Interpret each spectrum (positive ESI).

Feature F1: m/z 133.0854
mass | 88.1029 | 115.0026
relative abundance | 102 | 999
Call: Tentative composition C6H13O3+. A better scan would help confirm this. Much of the strong signal is not assigned to this ion. RT = 27.4 min CE 20.

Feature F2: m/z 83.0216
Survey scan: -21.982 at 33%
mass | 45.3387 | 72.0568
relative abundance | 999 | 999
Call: Tentative composition CH4N2NaO+. This ion alone may not settle the call. Much of the strong signal is not assigned to this ion. RT = 26.8 min CE 20.

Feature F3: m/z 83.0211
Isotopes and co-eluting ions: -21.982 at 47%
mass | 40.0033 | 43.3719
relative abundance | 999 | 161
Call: Tentative composition CH4N2NaO+. This ion alone may not settle the call. Much of the strong signal is not assigned to this ion. RT = 27.3 min CE 20.

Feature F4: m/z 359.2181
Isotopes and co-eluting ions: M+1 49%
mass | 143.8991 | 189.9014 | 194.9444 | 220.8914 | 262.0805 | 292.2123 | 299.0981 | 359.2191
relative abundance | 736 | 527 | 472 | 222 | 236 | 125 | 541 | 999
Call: Tentative composition C20H32NaO4+. A better scan would help confirm this. Much of the strong signal is not assigned to this ion. RT = 27.6 min CE 20.

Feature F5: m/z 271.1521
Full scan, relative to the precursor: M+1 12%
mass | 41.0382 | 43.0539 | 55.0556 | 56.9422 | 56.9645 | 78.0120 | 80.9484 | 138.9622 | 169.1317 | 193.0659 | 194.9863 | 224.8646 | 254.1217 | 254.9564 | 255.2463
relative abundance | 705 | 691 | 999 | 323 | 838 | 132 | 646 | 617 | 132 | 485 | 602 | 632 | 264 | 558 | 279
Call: Fragments with one fitting formula: 43.0539 C3H7+, 41.0382 C3H5+. RT = 27.4 min CE 20.

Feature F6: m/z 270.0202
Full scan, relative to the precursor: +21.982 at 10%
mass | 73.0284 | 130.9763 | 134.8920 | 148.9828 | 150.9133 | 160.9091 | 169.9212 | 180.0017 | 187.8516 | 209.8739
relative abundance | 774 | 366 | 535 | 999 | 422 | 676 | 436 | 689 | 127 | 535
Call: Likely inorganic or metal-containing ion. RT = 26.7 min CE 20.

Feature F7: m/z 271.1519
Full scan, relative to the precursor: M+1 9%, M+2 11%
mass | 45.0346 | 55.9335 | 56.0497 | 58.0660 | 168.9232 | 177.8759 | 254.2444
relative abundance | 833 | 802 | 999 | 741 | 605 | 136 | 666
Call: Tentative composition C14H23O5+. Possibly formed in the source. Much of the strong signal is not assigned to this ion. RT = 27.0 min CE 20.

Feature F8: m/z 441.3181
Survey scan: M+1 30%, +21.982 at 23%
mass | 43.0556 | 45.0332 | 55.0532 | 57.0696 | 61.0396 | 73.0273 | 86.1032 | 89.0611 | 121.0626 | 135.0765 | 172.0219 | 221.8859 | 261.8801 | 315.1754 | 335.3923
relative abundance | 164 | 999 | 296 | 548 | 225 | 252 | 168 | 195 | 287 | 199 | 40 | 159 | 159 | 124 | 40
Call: Fragments with one fitting formula: 57.0696 C4H9+, 45.0332 C2H5O+. RT = 27.2 min CE 20.

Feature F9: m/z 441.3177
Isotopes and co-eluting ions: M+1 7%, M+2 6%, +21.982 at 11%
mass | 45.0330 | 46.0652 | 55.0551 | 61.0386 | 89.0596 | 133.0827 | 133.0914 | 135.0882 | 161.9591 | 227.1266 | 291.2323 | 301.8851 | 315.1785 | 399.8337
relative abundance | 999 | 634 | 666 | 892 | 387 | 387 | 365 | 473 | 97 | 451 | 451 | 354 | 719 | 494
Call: Fragments with one fitting formula: 89.0596 C4H9O2+, 46.0652 C2H8N+, 45.0330 C2H5O+. Possible markers: 89.0596 (polyethylene glycol unit). RT = 26.8 min CE 20.

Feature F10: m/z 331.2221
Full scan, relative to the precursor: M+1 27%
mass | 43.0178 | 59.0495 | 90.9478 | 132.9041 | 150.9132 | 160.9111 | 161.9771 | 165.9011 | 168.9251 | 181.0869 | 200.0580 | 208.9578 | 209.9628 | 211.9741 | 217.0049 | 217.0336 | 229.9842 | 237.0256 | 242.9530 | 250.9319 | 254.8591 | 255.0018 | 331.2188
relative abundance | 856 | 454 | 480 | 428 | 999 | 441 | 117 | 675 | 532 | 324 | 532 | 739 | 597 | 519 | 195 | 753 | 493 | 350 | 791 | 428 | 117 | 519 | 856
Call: Fragments with one fitting formula: 59.0495 C3H7O+, 43.0178 C2H3O+. RT = 27.1 min CE 20.

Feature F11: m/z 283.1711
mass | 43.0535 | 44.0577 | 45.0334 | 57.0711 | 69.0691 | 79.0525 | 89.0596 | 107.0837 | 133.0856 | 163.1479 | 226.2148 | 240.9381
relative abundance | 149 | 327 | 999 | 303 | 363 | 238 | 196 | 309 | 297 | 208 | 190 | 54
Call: Tentatively 1-methylsulfonyl-4-nonylbenzene, CCCCCCCCCc1ccc(S(C)(=O)=O)cc1 (C16H26O2S, [M+H]+). A better scan would help confirm this. The spectrum may be mixed. RT = 26.8 min CE 20.
Ranked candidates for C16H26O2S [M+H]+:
- 64% 1-methylsulfonyl-4-nonylbenzene, CCCCCCCCCc1ccc(S(C)(=O)=O)cc1
- 36% something else

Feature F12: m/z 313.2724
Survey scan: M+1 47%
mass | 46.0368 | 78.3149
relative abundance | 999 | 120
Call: Composition C19H37O3+; not identified further. A better scan would help confirm this. Much of the strong signal is not assigned to this ion. RT = 27.5 min CE 20.

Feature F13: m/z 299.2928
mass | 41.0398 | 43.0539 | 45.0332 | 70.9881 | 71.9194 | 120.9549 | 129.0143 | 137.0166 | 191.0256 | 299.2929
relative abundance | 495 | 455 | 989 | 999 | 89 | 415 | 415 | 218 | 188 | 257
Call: Tentative composition C19H39O2+. Much of the strong signal is not assigned to this ion. The spectrum may be mixed. RT = 27.1 min CE 20.

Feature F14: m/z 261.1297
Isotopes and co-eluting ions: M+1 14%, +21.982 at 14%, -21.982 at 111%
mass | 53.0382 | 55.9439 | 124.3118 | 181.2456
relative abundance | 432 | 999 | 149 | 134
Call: Composition C10H22NaO6+; not identified further. This ion alone may not settle the call. Much of the strong signal is not assigned to this ion. RT = 27.4 min CE 20.

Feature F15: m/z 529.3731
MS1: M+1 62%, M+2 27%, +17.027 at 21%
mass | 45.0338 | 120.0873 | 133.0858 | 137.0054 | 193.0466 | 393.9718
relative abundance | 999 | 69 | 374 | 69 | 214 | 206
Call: Fragments with one fitting formula: 133.0858 C6H13O3+, 45.0338 C2H5O+. Possible markers: 133.0858 (polyethylene glycol unit). RT = 27.4 min CE 20.

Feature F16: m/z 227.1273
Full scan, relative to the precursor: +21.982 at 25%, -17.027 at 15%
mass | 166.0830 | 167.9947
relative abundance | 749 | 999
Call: Tentative composition C12H19O4+. Possibly formed in the source. Much of the strong signal is not assigned to this ion. RT = 26.9 min CE 20.

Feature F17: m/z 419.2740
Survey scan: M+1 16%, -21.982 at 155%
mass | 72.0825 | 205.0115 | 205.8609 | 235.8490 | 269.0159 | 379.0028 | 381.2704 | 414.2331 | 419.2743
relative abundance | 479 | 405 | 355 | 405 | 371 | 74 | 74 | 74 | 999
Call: Tentative composition C23H40NaO5+. This ion alone may not settle the call. Much of the strong signal is not assigned to this ion. RT = 26.6 min CE 20.

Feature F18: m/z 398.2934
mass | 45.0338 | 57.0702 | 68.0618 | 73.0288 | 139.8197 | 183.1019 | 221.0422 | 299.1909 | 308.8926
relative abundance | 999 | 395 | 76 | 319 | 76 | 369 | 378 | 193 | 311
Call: Fragments with one fitting formula: 57.0702 C4H9+, 45.0338 C2H5O+. RT = 26.8 min CE 20.

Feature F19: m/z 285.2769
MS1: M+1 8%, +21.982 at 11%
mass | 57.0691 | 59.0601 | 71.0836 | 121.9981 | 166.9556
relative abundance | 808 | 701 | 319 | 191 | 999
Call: Tentative composition C18H37O2+. Much of the strong signal is not assigned to this ion. RT = 26.8 min CE 20.

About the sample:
Sample origin: Homo sapiens
MS platform: Bruker TIMS tof MS
Preparation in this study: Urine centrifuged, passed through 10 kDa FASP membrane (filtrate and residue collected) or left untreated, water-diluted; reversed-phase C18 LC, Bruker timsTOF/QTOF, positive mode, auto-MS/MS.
Material: urine
Extract: FASP residue (concentrate)
Sample: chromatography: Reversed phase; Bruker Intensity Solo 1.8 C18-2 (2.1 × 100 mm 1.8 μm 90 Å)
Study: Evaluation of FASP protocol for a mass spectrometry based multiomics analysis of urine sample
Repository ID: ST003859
